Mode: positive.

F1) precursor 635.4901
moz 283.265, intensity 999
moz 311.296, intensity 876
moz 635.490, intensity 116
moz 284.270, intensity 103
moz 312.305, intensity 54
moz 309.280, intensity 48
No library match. Formula candidates: C38H67O7+, score 0.24. Eluted at 785 s.

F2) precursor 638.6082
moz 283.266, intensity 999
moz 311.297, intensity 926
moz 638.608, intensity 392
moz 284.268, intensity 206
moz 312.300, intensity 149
Ion formula probably C40H80NO4+. Confidence 0.85. Eluted at 803 s.
Annotated peaks: m/z 283.266 C18H35O2+ | m/z 311.297 C20H39O2+ | m/z 638.608 C40H80NO4+ precursor

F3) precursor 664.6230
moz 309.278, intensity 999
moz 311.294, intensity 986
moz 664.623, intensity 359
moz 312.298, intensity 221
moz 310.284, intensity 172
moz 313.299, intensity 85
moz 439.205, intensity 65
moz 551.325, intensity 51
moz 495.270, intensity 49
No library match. Formula candidates: C42H82NO4+, score 0.54. If C42H82NO4+: assigned ions: 311.294 C20H39O2+, 309.278 C20H37O2+. Eluted at 806 s.

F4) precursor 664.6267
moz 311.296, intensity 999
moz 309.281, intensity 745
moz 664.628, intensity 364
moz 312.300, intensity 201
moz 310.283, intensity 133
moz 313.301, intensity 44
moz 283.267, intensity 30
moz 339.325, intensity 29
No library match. Formula candidates: C42H82NO4+, score 0.55. If C42H82NO4+: peaks explained: 311.296 C20H39O2+, 309.281 C20H37O2+. Eluted at 807 s.

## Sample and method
Organism listed for the study: Homo sapiens
Acquired on: maXis
Material: child mattress dust
Health: no asthma
Title: Mattress Dust
Accession: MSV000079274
